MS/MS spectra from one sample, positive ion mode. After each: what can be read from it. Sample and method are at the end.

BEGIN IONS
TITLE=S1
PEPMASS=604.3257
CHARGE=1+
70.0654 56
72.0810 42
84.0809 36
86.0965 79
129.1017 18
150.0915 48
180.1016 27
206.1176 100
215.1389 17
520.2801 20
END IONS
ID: Tentative composition C28H50N3O9S+. This spectrum alone may not be enough to confirm it. Estimated probability 0.56. tR 134 s.
Peak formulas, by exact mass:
  215.1389 C10H19N2O3+
  206.1176 C12H16NO2+
  180.1016 C10H14NO2+
  150.0915 C9H12NO+
  129.1017 C6H13N2O+
  86.0965 C5H12N+
  84.0809 C5H10N+
  72.0810 C4H10N+
  70.0654 C4H8N+

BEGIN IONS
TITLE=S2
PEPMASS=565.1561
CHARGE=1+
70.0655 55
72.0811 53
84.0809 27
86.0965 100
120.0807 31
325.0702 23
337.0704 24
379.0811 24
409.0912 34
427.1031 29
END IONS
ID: Fragments with one fitting formula: 120.0807 C8H10N+, 86.0965 C5H12N+, 84.0809 C5H10N+, 72.0811 C4H10N+, 70.0655 C4H8N+. tR 135 s.

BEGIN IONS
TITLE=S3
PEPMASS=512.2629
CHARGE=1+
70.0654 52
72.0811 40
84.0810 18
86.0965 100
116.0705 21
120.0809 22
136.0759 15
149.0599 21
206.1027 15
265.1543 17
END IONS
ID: Fragments with one fitting formula: 120.0809 C8H10N+, 116.0705 C5H10NO2+, 86.0965 C5H12N+, 84.0810 C5H10N+, 72.0811 C4H10N+, 70.0654 C4H8N+. tR 142 s.

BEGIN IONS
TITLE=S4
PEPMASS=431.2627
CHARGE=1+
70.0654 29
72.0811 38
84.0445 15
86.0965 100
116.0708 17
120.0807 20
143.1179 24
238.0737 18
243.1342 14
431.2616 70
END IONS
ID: Fragments with one fitting formula: 120.0807 C8H10N+, 116.0708 C5H10NO2+, 86.0965 C5H12N+, 84.0445 C4H6NO+, 72.0811 C4H10N+, 70.0654 C4H8N+. tR 145 s.

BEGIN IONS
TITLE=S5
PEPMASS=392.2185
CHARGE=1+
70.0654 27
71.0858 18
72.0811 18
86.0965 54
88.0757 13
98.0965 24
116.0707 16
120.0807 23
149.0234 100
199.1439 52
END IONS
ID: Tentative composition C20H30N3O5+. Estimated probability 0.56. tR 140 s.
Peak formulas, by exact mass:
  199.1439 C10H19N2O2+ (C10H11NO3 lost)
  149.0234 C8H5O3+
  120.0807 C8H10N+
  116.0707 C5H10NO2+
  98.0965 C6H12N+
  88.0757 C4H10NO+
  86.0965 C5H12N+
  72.0811 C4H10N+
  71.0858 C5H11+
  70.0654 C4H8N+

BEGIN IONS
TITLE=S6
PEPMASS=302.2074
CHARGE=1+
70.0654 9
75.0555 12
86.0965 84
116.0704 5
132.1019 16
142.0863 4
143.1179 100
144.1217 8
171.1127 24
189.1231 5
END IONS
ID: Tentatively Gly-Leu-Ile, CCC(C)C(NC(=O)C(CC(C)C)NC(=O)CN)C(=O)O or a related isomer (C14H27N3O4, [M+H]+). Estimated probability 0.50. tR 133 s.
Chance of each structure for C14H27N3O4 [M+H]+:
  17% Gly-Ile-Ile, CCC(C)C(NC(=O)C(NC(=O)CN)C(C)CC)C(=O)O
  5% Gly-Leu-Ile, CCC(C)C(NC(=O)C(CC(C)C)NC(=O)CN)C(=O)O
  4% Gly-Ile-Leu, CCC(C)C(NC(=O)CN)C(=O)NC(CC(C)C)C(=O)O
  74% something else
Peak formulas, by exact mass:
  189.1231 C8H17N2O3+ (C6H11NO lost)
  171.1127 C8H15N2O2+ (C6H13NO2 lost)
  143.1179 C7H15N2O+ (C7H13NO3 lost)
  142.0863 C7H12NO2+ (C7H16N2O2 lost)
  132.1019 C6H14NO2+ (C8H14N2O2 lost)
  116.0704 C5H10NO2+ (C9H18N2O2 lost)
  86.0965 C5H12N+
  75.0555 C2H7N2O+
  70.0654 C4H8N+

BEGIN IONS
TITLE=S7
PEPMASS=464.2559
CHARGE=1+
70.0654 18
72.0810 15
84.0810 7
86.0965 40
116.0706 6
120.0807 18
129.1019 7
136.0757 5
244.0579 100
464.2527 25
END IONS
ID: Fragments with one fitting formula: 120.0807 C8H10N+, 116.0706 C5H10NO2+, 86.0965 C5H12N+, 84.0810 C5H10N+, 72.0810 C4H10N+, 70.0654 C4H8N+. tR 138 s.

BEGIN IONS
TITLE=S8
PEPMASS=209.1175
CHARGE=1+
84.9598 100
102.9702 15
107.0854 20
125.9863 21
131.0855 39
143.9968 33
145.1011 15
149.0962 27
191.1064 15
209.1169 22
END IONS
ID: Ion formula C12H17O3+; adduct and structure open. tR 141 s.

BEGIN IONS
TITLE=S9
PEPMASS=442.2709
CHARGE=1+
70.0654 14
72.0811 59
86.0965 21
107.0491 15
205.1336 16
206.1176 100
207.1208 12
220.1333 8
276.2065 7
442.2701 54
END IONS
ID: Ion C25H36N3O4+, likely [M+H]+ of C25H35N3O4; structure open. Estimated probability 0.85. tR 137 s.
Chance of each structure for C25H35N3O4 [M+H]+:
  9% NCCCCN(CCCNC(=O)CCc1ccc(O)cc1)C(=O)CCc1ccc(O)cc1 (in silico)
  5% O=C(CCc1ccc(O)cc1)NCCCCNCCCNC(=O)CCc1ccc(O)cc1 (in silico)
  86% something else
Peak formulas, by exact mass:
  442.2701 precursor
  276.2065 C16H26N3O+ (C9H10O3 lost)
  220.1333 C13H18NO2+
  206.1176 C12H16NO2+
  205.1336 C12H17N2O+
  107.0491 C7H7O+
  86.0965 C5H12N+
  72.0811 C4H10N+
  70.0654 C4H8N+

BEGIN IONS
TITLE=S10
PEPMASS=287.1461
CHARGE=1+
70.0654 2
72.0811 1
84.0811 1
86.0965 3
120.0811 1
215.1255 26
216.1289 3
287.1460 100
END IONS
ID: Ion C12H24NaO6+, likely [M+Na]+ of C12H24O6; structure open. Estimated probability 0.76. tR 147 s.
Chance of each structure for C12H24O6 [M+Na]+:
  41% 3-[2-[2-(2-propoxyethoxy)ethoxy]ethoxy]propanoic acid, CCCOCCOCCOCCOCCC(=O)O
  4% CC(O)COC(C)COC(C)COC(C)C(=O)O (in silico)
  55% something else
Peak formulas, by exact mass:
  287.1460 precursor
  215.1255 C9H20NaO4+ (C3H4O2 lost)

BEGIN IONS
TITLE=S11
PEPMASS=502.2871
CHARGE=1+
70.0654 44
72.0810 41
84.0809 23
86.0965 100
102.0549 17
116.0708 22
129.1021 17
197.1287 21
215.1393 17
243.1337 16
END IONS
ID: Tentative composition C22H40N5O8+. Estimated probability 0.68. tR 146 s.
Peak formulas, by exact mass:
  243.1337 C11H19N2O4+
  215.1393 C10H19N2O3+
  197.1287 C10H17N2O2+
  129.1021 C6H13N2O+
  116.0708 C5H10NO2+
  102.0549 C4H8NO2+
  86.0965 C5H12N+
  84.0809 C5H10N+
  72.0810 C4H10N+
  70.0654 C4H8N+

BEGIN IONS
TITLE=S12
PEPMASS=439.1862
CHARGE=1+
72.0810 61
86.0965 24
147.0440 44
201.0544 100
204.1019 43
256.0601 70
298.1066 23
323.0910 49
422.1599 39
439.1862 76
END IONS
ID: Ion C24H27N2O6+, likely [M+H]+ of C24H26N2O6; structure open. Estimated probability 0.84. tR 146 s.
Peak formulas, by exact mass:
  439.1862 precursor
  422.1599 C24H24NO6+ (NH3 lost)
  323.0910 C19H15O5+ (C5H12N2O lost)
  298.1066 C17H16NO4+ (C7H11NO2 lost)
  256.0601 C14H10NO4+ (C10H17NO2 lost)
  204.1019 C12H14NO2+
  201.0544 C12H9O3+
  147.0440 C9H7O2+
  86.0965 C5H12N+
  72.0810 C4H10N+

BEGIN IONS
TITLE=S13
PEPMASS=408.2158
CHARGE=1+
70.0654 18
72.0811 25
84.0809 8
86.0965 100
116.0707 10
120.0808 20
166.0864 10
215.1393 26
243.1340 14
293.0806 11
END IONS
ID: Tentatively Ile-Glu-Phe, CCC(C)C(N)C(=O)NC(CCC(=O)O)C(=O)NC(Cc1ccccc1)C(=O)O or a related isomer (C20H29N3O6, [M+H]+). Estimated probability 0.52. tR 143 s.
Chance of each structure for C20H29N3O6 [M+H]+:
  34% Ile-Glu-Phe, CCC(C)C(N)C(=O)NC(CCC(=O)O)C(=O)NC(Cc1ccccc1)C(=O)O
  9% Leu-Glu-Phe, CC(C)CC(N)C(=O)NC(CCC(=O)O)C(=O)NC(Cc1ccccc1)C(=O)O
  4% Glu-Ile-Phe, CCC(C)C(NC(=O)C(N)CCC(=O)O)C(=O)NC(Cc1ccccc1)C(=O)O
  53% something else
Peak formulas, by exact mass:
  243.1340 C11H19N2O4+ (C9H11NO2 lost)
  215.1393 C10H19N2O3+ (C10H11NO3 lost)
  166.0864 C9H12NO2+
  120.0808 C8H10N+
  116.0707 C5H10NO2+
  86.0965 C5H12N+
  84.0809 C5H10N+
  72.0811 C4H10N+
  70.0654 C4H8N+

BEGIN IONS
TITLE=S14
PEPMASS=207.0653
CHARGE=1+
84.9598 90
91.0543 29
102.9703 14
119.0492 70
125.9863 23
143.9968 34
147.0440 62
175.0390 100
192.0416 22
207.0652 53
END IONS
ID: [M+H-H2O]+ of C11H12O5; best candidate, uncertain: Sinapic acid, COc1cc(C=CC(=O)O)cc(OC)c1O. Estimated probability 0.67. tR 147 s.
Chance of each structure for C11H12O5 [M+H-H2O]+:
  67% Sinapic acid, COc1cc(C=CC(=O)O)cc(OC)c1O
  33% something else
Peak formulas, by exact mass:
  207.0652 precursor
  192.0416 C10H8O4+•
  175.0390 C10H7O3+ (CH4O lost)
  147.0440 C9H7O2+ (C2H4O2 lost)
  119.0492 C8H7O+ (C3H4O3 lost)
  91.0543 C7H7+ (C4H4O4 lost)

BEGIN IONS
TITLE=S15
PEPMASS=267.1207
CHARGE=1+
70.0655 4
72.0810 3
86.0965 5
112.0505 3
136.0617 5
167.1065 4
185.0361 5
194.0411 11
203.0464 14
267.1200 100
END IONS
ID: Fragments with one fitting formula: 86.0965 C5H12N+, 72.0810 C4H10N+, 70.0655 C4H8N+. tR 134 s.

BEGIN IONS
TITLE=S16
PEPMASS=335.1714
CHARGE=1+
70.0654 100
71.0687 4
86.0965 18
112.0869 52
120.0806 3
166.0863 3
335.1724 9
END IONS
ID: Tentative composition C16H23N4O4+. Estimated probability 0.66. tR 138 s.
Peak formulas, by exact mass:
  335.1724 precursor
  112.0869 C5H10N3+
  86.0965 C5H12N+
  70.0654 C4H8N+

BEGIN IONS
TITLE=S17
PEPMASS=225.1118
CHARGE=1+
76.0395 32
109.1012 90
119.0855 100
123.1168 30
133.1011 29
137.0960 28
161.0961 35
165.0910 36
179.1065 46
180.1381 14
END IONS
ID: Ion C12H17O4+, likely [M+H]+ of C12H16O4; structure open. Estimated probability 0.85. tR 137 s.
Peak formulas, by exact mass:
  179.1065 C11H15O2+ (CH2O2 lost)
  165.0910 C10H13O2+ (C2H4O2 lost)
  161.0961 C11H13O+ (CH2O2 + H2O lost)
  137.0960 C9H13O+ (C3H4O3 lost)
  133.1011 C10H13+ (C2H4O4 lost)
  123.1168 C9H15+ (C3H2O4 lost)
  119.0855 C9H11+ (C3H6O4 lost)
  109.1012 C8H13+ (C4H4O4 lost)

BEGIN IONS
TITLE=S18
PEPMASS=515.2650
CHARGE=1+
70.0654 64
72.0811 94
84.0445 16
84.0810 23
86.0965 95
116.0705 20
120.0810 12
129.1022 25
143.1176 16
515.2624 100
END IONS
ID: Fragments with one fitting formula: 120.0810 C8H10N+, 116.0705 C5H10NO2+, 86.0965 C5H12N+, 84.0810 C5H10N+, 84.0445 C4H6NO+, 72.0811 C4H10N+, 70.0654 C4H8N+. tR 132 s.

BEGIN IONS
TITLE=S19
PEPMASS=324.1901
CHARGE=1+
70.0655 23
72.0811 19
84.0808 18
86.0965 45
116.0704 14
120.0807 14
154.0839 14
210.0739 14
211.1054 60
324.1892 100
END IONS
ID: Tentative composition C14H27N3NaO4+. A better scan would help confirm this. Estimated probability 0.71. tR 132 s.
Peak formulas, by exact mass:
  324.1892 precursor
  211.1054 C8H16N2NaO3+ (C6H11NO lost)
  210.0739 C8H13NNaO4+ (C6H14N2 lost)
  154.0839 C6H13NNaO2+ (C8H14N2O2 lost)
  120.0807 C8H10N+
  116.0704 C5H10NO2+
  86.0965 C5H12N+
  84.0808 C5H10N+
  72.0811 C4H10N+
  70.0655 C4H8N+

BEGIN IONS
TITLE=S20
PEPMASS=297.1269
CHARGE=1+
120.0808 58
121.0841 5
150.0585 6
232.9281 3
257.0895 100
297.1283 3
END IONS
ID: Tentatively H-Phe-Met-OH, CSCCC(NC(=O)C(N)Cc1ccccc1)C(=O)O or a related isomer (C14H20N2O3S, [M+H]+). Much of the strong signal is not assigned to this ion. tR 143 s.

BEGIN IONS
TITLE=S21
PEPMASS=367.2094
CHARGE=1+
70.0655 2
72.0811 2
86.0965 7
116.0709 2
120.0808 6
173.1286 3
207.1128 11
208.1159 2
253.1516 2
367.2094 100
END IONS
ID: Fragments with one fitting formula: 120.0808 C8H10N+, 116.0709 C5H10NO2+, 86.0965 C5H12N+, 72.0811 C4H10N+, 70.0655 C4H8N+. tR 146 s.

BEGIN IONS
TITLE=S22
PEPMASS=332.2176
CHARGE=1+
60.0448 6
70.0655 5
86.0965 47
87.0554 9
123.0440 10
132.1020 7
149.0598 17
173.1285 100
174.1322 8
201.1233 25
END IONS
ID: Tentatively Ser-Ile-Leu, CCC(C)C(NC(=O)C(N)CO)C(=O)NC(CC(C)C)C(=O)O or a related isomer (C15H29N3O5, [M+H]+). Estimated probability 0.51. tR 137 s.
Chance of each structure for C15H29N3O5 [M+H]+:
  16% Ser-Ile-Ile, CCC(C)C(NC(=O)C(NC(=O)C(N)CO)C(C)CC)C(=O)O
  10% Ser-Ile-Leu, CCC(C)C(NC(=O)C(N)CO)C(=O)NC(CC(C)C)C(=O)O
  4% Ser-Leu-Leu, CC(C)CC(NC(=O)C(CC(C)C)NC(=O)C(N)CO)C(=O)O
  4% Ser-Leu-Ile, CCC(C)C(NC(=O)C(CC(C)C)NC(=O)C(N)CO)C(=O)O
  66% something else
Peak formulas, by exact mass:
  201.1233 C9H17N2O3+ (C6H13NO2 lost)
  173.1285 C8H17N2O2+ (C7H13NO3 lost)
  149.0598 C9H9O2+ (C6H21N3O3 lost)
  132.1020 C6H14NO2+
  123.0440 C7H7O2+
  87.0554 C3H7N2O+
  86.0965 C5H12N+
  70.0655 C4H8N+
  60.0448 C2H6NO+

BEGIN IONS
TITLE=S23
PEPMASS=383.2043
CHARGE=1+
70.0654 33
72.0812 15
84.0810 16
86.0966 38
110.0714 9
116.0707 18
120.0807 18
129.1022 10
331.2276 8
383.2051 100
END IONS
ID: Fragments with one fitting formula: 120.0807 C8H10N+, 116.0707 C5H10NO2+, 86.0966 C5H12N+, 84.0810 C5H10N+, 72.0812 C4H10N+, 70.0654 C4H8N+. tR 145 s.

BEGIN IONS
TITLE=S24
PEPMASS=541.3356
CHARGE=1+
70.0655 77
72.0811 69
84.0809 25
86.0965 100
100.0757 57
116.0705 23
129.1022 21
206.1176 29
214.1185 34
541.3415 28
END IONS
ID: Ion C30H45N4O5+, likely [M+H]+ of C30H44N4O5; structure open. A better scan would help confirm this. Estimated probability 0.80. tR 144 s.
Peak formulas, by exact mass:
  541.3415 precursor
  214.1185 C9H16N3O3+
  206.1176 C12H16NO2+
  129.1022 C6H13N2O+
  116.0705 C5H10NO2+
  100.0757 C5H10NO+
  86.0965 C5H12N+
  84.0809 C5H10N+
  72.0811 C4H10N+
  70.0655 C4H8N+

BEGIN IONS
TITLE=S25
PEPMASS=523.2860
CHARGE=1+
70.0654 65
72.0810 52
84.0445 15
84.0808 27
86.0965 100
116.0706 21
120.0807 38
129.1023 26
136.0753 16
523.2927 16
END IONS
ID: Tentative composition C22H40N6NaO7+. Another ion of the same compound would help confirm this. Estimated probability 0.53. tR 132 s.
Peak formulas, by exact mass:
  136.0753 C8H10NO+
  129.1023 C6H13N2O+
  120.0807 C8H10N+
  116.0706 C5H10NO2+
  86.0965 C5H12N+
  84.0808 C5H10N+
  84.0445 C4H6NO+
  72.0810 C4H10N+
  70.0654 C4H8N+

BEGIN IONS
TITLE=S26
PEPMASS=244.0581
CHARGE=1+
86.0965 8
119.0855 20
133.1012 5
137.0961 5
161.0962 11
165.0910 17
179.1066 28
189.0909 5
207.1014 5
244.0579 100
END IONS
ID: Tentative composition C11H11NNaO4+. Another ion of the same compound would help confirm this. tR 139 s.

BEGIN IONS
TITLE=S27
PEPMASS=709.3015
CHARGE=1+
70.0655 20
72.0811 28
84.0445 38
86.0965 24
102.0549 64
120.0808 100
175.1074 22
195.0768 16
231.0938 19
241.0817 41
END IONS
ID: Fragments with one fitting formula: 120.0808 C8H10N+, 102.0549 C4H8NO2+, 86.0965 C5H12N+, 84.0445 C4H6NO+, 72.0811 C4H10N+, 70.0655 C4H8N+. tR 141 s.

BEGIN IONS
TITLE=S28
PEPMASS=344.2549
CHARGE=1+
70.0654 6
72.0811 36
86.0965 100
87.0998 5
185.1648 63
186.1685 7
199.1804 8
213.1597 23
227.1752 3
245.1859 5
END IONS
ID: Tentatively Val-Leu-Ile, CCC(C)C(NC(=O)C(CC(C)C)NC(=O)C(N)C(C)C)C(=O)O or a related isomer (C17H33N3O4, [M+H]+). Estimated probability 0.52. tR 138 s.
Chance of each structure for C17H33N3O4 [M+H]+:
  6% Val-Ile-Ile, CCC(C)C(NC(=O)C(NC(=O)C(N)C(C)C)C(C)CC)C(=O)O
  4% Val-Ile-Leu, CCC(C)C(NC(=O)C(N)C(C)C)C(=O)NC(CC(C)C)C(=O)O
  3% Val-Leu-Ile, CCC(C)C(NC(=O)C(CC(C)C)NC(=O)C(N)C(C)C)C(=O)O
  87% something else
Peak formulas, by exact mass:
  245.1859 C12H25N2O3+ (C5H9NO lost)
  213.1597 C11H21N2O2+ (C6H13NO2 lost)
  199.1804 C11H23N2O+ (C6H11NO3 lost)
  185.1648 C10H21N2O+ (C7H13NO3 lost)
  86.0965 C5H12N+
  72.0811 C4H10N+
  70.0654 C4H8N+

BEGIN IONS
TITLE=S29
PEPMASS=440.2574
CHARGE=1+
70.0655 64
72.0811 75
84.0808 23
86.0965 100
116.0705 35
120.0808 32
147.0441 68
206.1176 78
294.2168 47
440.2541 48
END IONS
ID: Tentative composition C25H34N3O4+. A better scan would help confirm this. Estimated probability 0.54. tR 142 s.
Peak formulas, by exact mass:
  440.2541 precursor
  294.2168 C16H28N3O2+ (C9H6O2 lost)
  206.1176 C12H16NO2+
  147.0441 C9H7O2+
  120.0808 C8H10N+
  116.0705 C5H10NO2+
  86.0965 C5H12N+
  84.0808 C5H10N+
  72.0811 C4H10N+
  70.0655 C4H8N+

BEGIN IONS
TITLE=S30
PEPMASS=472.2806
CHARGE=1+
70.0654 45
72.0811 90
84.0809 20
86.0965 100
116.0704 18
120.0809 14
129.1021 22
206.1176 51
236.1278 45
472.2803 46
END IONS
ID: Tentative formulas, best first: C26H38N3O5+ 0.56; C23H42N3O5S+ 0.10. Top candidate: [M+H]+ of C26H37N3O5. Under C26H38N3O5+: main product ions: 236.1278 C13H18NO3+, 206.1176 C12H16NO2+, 129.1021 C6H13N2O+, 120.0809 C8H10N+, 116.0704 C5H10NO2+, 86.0965 C5H12N+, 84.0809 C5H10N+, 72.0811 C4H10N+, 70.0654 C4H8N+. tR 140 s.

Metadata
Sample origin: Mus musculus
MS platform: Q Exactive
Preparation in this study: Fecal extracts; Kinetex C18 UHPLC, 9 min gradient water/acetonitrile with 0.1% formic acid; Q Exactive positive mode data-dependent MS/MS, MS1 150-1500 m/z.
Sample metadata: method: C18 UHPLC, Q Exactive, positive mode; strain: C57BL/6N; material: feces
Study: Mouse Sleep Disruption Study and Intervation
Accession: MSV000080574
